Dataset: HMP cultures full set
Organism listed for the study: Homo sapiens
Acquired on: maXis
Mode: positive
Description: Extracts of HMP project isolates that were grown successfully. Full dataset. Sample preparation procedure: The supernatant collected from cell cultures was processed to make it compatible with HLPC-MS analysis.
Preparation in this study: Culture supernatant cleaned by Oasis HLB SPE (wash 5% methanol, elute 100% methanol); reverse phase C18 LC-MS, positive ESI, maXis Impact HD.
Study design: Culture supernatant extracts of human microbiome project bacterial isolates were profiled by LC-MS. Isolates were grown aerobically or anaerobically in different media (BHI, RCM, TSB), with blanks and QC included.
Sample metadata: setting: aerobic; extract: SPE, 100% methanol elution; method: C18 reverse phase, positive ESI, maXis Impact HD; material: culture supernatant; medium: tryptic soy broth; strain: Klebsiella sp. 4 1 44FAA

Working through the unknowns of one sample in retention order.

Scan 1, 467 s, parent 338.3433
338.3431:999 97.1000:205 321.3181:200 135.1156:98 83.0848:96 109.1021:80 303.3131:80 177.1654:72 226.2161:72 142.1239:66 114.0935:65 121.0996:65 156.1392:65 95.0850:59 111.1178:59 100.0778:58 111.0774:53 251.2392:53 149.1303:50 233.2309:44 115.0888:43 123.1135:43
Ion C22H44NO+, likely [M+H]+ of C22H43NO; structure open.

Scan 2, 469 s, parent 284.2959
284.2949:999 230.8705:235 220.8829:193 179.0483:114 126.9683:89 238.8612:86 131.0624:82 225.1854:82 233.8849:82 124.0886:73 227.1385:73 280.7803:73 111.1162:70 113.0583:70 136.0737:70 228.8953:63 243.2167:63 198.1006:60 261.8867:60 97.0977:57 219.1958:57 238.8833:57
Ion formula probably C18H38NO+. A better scan would help confirm this.

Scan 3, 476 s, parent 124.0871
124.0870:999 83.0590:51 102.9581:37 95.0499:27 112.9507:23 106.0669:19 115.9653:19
Ion formula probably C6H10N3+.

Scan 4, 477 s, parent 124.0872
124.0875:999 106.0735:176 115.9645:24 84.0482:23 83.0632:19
Ion formula C6H10N3+; adduct and structure open. A better scan would help confirm this.

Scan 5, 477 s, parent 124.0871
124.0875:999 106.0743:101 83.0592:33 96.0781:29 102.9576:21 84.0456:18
Ion formula probably C6H10N3+.

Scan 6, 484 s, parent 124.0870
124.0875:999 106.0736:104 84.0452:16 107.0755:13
Ion C6H10N3+, likely [M+H]+ of C6H9N3; structure open.

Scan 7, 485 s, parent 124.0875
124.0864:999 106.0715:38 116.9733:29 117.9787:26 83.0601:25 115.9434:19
Ion formula C6H10N3+; adduct and structure open. A better scan would help confirm this.

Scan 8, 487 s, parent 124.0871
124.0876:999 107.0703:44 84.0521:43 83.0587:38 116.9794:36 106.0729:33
Ion formula C6H10N3+; adduct and structure open.

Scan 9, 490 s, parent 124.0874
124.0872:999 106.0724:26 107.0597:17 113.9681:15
Ion C6H10N3+, likely [M+H]+ of C6H9N3; structure open.

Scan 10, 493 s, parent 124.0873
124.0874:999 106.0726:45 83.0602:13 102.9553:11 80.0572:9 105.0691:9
Ion formula probably C6H10N3+. A better scan would help confirm this.

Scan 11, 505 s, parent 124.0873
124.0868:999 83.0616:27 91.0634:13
Ion formula probably C6H10N3+. A better scan would help confirm this.

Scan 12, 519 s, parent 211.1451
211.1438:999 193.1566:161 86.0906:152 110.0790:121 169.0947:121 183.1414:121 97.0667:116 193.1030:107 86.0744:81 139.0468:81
Ion formula probably C11H19N2O2+. A better scan would help confirm this.

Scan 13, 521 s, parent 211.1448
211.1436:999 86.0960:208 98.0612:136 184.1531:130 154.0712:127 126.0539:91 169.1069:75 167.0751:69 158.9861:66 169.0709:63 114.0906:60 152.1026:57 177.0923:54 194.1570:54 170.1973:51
Ion C11H19N2O2+, likely [M+H]+ of C11H18N2O2; structure open.

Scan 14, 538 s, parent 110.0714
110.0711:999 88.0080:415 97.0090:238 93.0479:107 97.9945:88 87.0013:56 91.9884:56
Ion formula probably C5H8N3+.

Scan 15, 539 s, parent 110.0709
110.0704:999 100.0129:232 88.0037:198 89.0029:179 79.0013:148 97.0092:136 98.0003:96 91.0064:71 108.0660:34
Ion formula C5H8N3+; adduct and structure open. A better scan would help confirm this.

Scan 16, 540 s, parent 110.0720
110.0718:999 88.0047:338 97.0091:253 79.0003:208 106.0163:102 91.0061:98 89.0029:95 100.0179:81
Ion formula C5H8N3+; adduct and structure open. A better scan would help confirm this.

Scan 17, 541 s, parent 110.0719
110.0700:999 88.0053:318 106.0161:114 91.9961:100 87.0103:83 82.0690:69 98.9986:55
Ion formula probably C5H8N3+. A better scan would help confirm this.

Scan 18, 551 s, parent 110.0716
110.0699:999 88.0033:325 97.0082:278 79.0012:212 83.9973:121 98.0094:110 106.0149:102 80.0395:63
Ion C5H8N3+, likely [M+H]+ of C5H7N3; structure open.

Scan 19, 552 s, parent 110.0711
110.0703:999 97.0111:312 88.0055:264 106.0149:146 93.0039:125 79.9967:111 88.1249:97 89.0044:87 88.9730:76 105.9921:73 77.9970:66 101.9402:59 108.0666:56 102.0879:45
Ion C5H8N3+, likely [M+H]+ of C5H7N3; structure open.

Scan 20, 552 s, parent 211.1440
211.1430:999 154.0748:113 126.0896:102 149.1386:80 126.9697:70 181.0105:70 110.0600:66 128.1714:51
Ion formula C11H19N2O2+; adduct and structure open. A better scan would help confirm this.

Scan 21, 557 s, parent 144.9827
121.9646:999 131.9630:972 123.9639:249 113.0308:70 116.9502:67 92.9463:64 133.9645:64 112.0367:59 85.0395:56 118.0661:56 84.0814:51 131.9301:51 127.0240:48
Reads as inorganic or metal-containing ion.

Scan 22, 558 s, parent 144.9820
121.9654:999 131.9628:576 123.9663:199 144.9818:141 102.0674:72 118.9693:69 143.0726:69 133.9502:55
Reads as inorganic or metal-containing ion.
